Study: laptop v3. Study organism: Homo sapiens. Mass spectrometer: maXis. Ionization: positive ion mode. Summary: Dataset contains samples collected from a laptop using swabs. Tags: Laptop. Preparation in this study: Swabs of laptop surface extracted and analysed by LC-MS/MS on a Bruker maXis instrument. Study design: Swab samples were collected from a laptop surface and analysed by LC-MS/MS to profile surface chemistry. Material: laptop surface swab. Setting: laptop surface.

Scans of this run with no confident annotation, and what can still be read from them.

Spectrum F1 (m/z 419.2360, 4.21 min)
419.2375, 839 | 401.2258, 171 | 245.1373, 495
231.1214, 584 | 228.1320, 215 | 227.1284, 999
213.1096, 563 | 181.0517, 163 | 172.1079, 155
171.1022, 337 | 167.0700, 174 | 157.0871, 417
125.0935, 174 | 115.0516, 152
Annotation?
Mass differences fit H2O to 401.2258. Low-mass fragments fit 171.1022 C9H15O3+.

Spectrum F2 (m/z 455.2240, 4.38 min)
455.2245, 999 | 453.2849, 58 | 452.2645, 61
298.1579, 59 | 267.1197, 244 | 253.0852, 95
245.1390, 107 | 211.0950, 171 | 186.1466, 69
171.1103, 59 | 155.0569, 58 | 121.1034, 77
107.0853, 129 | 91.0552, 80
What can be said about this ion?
Tentative composition C21H36NaO9+. This scan alone may not settle the call.

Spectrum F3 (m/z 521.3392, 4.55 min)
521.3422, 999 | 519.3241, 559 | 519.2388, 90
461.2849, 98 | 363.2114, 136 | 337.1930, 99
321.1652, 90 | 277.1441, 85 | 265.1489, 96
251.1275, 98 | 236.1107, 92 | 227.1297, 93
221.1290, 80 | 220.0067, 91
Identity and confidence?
Unknown.

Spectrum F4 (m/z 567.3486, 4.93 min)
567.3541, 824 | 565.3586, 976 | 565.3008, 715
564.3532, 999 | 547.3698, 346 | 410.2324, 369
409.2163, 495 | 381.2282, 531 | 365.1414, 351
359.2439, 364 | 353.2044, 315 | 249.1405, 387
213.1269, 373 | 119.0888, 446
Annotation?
No annotation.

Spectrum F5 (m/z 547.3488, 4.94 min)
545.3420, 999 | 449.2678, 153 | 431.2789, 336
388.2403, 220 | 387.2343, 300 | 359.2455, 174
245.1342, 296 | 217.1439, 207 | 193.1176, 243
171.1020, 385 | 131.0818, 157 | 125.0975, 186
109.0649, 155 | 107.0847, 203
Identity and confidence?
Low-mass fragments fit 171.1020 C9H15O3+, 107.0847 C8H11+.

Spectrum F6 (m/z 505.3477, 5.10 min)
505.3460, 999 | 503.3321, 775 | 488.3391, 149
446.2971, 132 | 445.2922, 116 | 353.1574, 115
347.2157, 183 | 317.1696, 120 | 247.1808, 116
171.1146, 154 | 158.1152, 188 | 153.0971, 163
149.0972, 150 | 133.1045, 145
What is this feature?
Unknown.

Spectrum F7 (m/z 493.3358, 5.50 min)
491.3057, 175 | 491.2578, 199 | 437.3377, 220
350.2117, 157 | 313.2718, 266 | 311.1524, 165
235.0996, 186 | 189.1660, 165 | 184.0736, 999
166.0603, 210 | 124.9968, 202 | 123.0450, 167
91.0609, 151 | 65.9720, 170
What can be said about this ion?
Mass differences fit C6H12O6 to 313.2718. Low-mass fragments fit 123.0450 C7H7O2+.

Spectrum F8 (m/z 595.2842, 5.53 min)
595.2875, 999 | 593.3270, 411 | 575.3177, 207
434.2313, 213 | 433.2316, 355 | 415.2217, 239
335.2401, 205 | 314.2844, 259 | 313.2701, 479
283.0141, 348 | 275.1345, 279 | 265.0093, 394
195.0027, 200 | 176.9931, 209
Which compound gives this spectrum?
Tentative composition C25H49NaO12P+.

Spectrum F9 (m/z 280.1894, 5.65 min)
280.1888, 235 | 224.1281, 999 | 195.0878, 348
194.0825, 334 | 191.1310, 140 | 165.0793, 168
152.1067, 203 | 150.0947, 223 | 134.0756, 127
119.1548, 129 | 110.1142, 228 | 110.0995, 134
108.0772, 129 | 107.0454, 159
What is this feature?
Tentative composition C16H26NO3+.

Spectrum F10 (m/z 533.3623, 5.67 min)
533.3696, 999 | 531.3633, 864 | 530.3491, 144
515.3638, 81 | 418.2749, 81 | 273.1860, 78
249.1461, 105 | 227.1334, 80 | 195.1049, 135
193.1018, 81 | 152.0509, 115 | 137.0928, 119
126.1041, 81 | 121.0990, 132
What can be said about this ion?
Unassigned.

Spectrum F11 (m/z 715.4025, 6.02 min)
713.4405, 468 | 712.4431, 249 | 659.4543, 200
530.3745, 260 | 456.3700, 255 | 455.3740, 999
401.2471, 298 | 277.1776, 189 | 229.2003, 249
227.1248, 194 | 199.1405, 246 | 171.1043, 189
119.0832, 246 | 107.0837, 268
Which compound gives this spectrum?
No confident match or formula.

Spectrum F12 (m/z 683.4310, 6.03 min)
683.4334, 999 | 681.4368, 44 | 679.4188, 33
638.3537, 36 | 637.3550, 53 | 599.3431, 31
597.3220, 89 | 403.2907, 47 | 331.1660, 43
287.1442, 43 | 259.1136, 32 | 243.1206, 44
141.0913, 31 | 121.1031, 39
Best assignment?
Low-mass fragments fit 141.0913 C8H13O2+.

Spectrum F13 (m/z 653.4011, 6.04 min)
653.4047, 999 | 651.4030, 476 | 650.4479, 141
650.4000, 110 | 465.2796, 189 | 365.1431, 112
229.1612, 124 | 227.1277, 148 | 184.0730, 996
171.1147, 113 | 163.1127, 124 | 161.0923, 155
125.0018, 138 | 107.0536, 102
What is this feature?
Low-mass fragments fit 163.1127 C11H15O+.

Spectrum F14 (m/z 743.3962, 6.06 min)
741.4658, 81 | 741.4142, 66 | 585.3648, 69 (C31H53O10+)
485.3716, 73 | 484.3647, 328 | 483.3669, 999 (C28H51O6+)
463.3005, 80 | 313.2747, 102 (C19H37O3+) | 227.1270, 201 (C12H19O4+)
171.1016, 306 (C9H15O3+) | 153.0848, 65 | 135.0799, 70 (C9H11O+)
125.0962, 223 (C8H13O+) | 107.0834, 91
What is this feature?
Likely the lipid PI 25:1;O2 (C34H63O15P, [M+H]+). (p = 0.83)

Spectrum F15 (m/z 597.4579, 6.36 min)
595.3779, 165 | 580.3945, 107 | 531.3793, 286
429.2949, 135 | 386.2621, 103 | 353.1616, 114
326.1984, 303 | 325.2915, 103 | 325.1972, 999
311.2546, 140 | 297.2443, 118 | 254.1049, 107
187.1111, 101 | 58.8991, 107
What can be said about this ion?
Tentative composition C31H65O10+. This spectrum alone may not be enough to confirm it. Much of the strong signal is not assigned to this ion.
